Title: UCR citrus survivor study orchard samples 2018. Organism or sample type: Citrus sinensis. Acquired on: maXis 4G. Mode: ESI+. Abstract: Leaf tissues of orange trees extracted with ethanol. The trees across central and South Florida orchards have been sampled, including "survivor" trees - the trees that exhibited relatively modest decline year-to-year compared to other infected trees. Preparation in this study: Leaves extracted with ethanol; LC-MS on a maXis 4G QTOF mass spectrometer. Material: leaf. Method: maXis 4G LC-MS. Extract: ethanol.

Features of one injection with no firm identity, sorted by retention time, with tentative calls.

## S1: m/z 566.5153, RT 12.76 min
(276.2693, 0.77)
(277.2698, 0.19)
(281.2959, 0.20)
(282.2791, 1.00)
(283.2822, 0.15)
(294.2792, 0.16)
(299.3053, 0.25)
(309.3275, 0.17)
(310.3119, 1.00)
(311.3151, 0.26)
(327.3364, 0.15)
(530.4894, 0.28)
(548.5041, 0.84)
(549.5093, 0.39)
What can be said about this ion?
The ion is C35H68NO4+. Confidence 1.00.
Peak formulas, by exact mass: 548.5041 = C35H66NO3+ loss of H2O; 294.2792 = C19H36NO+; 282.2791 = C18H36NO+; 276.2693 = C19H34N+

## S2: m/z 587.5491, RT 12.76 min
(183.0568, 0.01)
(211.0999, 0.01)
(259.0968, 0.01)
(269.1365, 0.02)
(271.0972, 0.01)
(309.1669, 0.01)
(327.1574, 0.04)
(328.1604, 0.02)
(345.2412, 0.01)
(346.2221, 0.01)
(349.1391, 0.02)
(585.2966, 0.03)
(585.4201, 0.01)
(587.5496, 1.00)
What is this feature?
Tentative composition C36H72N2NaO2+. Another ion of the same compound would help confirm this.

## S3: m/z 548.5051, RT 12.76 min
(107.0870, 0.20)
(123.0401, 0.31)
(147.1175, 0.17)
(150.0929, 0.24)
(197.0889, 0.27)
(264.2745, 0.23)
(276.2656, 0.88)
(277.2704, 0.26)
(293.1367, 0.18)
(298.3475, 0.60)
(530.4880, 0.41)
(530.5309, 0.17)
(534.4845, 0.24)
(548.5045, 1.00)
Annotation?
The ion is C35H66NO3+. A better scan would help confirm this. Much of the strong signal is not assigned to this ion.

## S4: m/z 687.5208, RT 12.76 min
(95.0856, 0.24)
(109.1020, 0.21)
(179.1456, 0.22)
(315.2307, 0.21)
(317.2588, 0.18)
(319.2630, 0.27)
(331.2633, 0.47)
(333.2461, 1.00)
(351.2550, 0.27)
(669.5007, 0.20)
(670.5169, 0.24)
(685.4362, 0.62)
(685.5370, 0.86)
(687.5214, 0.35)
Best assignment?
Tentative composition C42H71O7+. A better scan would help confirm this.

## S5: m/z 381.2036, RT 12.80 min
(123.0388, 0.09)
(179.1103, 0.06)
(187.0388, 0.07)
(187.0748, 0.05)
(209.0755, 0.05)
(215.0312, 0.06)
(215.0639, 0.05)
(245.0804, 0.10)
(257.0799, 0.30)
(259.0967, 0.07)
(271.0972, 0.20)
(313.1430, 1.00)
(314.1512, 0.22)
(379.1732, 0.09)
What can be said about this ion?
Tentative composition C22H30NaO4+.

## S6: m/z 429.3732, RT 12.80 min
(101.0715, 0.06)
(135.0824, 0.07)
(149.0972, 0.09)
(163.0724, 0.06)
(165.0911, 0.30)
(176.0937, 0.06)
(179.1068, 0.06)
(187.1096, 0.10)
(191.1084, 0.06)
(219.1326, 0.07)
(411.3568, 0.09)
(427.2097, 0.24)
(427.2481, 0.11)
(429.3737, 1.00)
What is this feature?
The ion is C29H49O2+.

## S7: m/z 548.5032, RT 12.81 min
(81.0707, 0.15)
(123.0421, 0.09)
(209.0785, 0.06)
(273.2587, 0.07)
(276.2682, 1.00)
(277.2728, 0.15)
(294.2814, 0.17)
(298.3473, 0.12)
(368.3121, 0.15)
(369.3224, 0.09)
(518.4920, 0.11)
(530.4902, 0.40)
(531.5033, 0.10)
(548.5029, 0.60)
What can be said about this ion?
C35H66NO3+; most likely C35H65NO3 as [M+H]+. No structure assigned. Class: Sphingolipids. Confidence 0.82.
Peak formulas, by exact mass: 548.5029 = precursor; 518.4920 = C34H64NO2+ loss of CH2O; 298.3473 = C20H44N+; 276.2682 = C19H34N+; 273.2587 = C20H33+; 81.0707 = C6H9+

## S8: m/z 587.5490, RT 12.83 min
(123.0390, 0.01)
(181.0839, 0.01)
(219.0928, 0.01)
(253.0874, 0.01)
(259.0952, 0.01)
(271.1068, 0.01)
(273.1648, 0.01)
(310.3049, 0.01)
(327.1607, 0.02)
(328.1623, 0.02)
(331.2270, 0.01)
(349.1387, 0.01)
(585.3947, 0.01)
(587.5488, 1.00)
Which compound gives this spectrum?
Tentative composition C36H72N2NaO2+. Another ion of the same compound would help confirm this.
